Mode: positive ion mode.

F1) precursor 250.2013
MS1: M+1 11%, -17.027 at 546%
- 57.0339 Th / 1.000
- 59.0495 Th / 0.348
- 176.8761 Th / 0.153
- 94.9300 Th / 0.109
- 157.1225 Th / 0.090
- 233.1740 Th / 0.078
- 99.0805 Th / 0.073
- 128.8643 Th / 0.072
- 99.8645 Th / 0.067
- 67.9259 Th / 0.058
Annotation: Best ion formula, uncertain: C12H28NO4+. (p = 0.67). RT 1145 s. CE 35.
Assigned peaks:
m/z 57.0339 C3H5O+
m/z 59.0495 C3H7O+
m/z 99.0805 C6H11O+
m/z 157.1225 C9H17O2+ (C3H11NO2 lost)
Structure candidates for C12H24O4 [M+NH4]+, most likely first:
C=CCOCC(C)OCC(C)OCC(C)O: 31%
2-[2-(2-prop-2-enoxypropoxy)propoxy]propan-1-ol, C=CCOC(C)COC(C)COC(C)CO: 5%
other: 64%

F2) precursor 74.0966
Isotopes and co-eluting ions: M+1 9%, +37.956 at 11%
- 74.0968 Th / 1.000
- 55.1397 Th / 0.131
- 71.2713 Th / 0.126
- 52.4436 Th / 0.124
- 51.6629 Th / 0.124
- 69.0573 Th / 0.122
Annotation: The ion is C4H12N+. A better scan would help confirm this. RT 1142 s. CE 35.

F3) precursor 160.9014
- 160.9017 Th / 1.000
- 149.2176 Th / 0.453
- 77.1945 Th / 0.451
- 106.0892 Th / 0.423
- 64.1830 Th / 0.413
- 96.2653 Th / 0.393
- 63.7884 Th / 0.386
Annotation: Likely inorganic or metal-containing ion. A better scan would help confirm this. (p = 0.78). RT 1142 s. CE 35.

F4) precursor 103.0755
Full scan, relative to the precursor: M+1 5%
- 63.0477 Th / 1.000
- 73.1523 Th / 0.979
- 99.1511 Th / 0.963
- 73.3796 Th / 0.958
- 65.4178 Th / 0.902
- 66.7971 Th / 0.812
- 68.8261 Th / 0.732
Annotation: The ion is C5H11O2+. A better scan would help confirm this. Much of the strong signal is not assigned to this ion. RT 1144 s. CE 35.

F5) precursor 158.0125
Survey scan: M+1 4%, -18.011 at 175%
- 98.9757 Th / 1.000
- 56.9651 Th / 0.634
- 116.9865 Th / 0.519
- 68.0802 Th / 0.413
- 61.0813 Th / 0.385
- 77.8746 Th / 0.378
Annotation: Likely calcium adduct ion: CaC4H8NO3+. (p = 0.87). RT 1142 s. CE 35.

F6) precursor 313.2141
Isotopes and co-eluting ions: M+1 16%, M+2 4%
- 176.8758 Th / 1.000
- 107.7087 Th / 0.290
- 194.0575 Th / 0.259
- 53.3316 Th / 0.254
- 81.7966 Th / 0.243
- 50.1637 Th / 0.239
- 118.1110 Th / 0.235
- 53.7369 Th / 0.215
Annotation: The ion is C16H34KO3+. Another ion of the same compound would help confirm this. Much of the strong signal is not assigned to this ion. RT 1138 s. CE 35.

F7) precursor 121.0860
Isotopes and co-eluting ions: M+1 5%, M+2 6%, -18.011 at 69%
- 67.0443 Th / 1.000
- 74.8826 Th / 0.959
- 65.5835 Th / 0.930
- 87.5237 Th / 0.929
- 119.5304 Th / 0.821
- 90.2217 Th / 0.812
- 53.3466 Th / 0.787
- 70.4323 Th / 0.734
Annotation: Best ion formula, uncertain: C5H13O3+. A better scan would help confirm this. Much of the strong signal is not assigned to this ion. RT 1147 s. CE 35.

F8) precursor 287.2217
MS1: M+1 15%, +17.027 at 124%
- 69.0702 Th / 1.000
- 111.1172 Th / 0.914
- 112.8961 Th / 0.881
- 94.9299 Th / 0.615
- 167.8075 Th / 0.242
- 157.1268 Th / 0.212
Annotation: [M+H]+ of C16H30O4, probably 2,2,4-Trimethyl-1,3-pentadienol diisobutyrate, CC(C)C(=O)OCC(C)(C)C(OC(=O)C(C)C)C(C)C. Much of the strong signal is not assigned to this ion. RT 1141 s. CE 35.

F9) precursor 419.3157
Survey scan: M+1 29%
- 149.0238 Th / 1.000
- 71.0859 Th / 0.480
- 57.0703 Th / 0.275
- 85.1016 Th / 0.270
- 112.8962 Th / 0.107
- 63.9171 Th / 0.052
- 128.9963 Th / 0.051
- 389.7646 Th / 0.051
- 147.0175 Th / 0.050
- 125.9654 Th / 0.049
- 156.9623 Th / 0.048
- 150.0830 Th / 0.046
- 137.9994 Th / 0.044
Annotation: Tentative formulas, best first: C26H43O4+ (57% of fragment height). If right, neutral C26H42O4, [M+H]+. Under C26H43O4+: fragments: 149.0238 C8H5O3+, 85.1016 C6H13+, 71.0859 C5H11+, 57.0703 C4H9+. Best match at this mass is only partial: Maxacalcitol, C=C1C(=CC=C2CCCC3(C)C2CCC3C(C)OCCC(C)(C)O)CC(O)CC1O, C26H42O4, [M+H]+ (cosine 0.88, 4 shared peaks). RT 1139 s. CE 35.

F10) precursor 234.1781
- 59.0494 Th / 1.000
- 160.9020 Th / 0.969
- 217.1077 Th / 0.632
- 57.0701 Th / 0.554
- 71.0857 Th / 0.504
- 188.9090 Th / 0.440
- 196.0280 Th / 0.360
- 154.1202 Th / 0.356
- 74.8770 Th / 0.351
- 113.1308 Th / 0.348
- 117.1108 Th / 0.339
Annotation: The ion is C12H25O4+. The selected precursor is its M+1 isotope peak. The spectrum may be mixed. RT 1144 s. CE 35.

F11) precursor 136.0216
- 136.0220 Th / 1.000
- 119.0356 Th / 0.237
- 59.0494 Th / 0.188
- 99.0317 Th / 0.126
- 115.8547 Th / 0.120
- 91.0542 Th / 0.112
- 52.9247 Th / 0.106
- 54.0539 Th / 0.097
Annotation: The ion is C7H6NS+. A better scan would help confirm this. The spectrum may be mixed. RT 1146 s. CE 35.

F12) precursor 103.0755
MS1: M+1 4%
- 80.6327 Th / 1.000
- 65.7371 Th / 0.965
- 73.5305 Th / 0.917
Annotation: Best ion formula, uncertain: C5H11O2+. A better scan would help confirm this. Much of the strong signal is not assigned to this ion. RT 1138 s. CE 35.

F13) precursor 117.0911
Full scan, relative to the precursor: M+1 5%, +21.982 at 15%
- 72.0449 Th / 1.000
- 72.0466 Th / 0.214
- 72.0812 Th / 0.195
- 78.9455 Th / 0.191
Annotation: The ion is C6H13O2+. May be an in-source fragment. Much of the strong signal is not assigned to this ion. RT 1143 s. CE 35.

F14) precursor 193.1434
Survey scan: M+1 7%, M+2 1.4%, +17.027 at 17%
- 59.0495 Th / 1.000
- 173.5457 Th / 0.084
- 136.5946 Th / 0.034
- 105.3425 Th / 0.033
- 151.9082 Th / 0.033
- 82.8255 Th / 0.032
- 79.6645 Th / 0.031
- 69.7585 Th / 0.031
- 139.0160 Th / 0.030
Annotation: C9H21O4+; most likely C9H20O4 as [M+H]+. No structure assigned. (p = 0.71). RT 1147 s. CE 35.
Assigned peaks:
m/z 59.0495 C3H7O+

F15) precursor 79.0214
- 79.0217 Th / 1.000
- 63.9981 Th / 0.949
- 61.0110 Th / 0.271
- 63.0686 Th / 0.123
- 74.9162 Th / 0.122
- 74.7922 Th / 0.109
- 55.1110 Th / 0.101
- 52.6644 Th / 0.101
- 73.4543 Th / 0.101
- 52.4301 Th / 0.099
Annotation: Tentatively Dimethyl sulfoxide, C[S+](C)[O-] or a related isomer (C2H6OS, [M+H]+). (p = 0.64). RT 1139 s. CE 35.
Assigned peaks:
m/z 61.0110 C2H5S+ (H2O lost)
m/z 79.0217 C2H7OS+ precursor
Structure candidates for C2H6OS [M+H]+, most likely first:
Dimethyl sulfoxide, C[S+](C)[O-]: 49%
2-Mercaptoethanol, OCCS: 10%
other: 41%

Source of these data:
Source: Vibrio cholerae
MS platform: Thermo Fusion Orbitrap
Study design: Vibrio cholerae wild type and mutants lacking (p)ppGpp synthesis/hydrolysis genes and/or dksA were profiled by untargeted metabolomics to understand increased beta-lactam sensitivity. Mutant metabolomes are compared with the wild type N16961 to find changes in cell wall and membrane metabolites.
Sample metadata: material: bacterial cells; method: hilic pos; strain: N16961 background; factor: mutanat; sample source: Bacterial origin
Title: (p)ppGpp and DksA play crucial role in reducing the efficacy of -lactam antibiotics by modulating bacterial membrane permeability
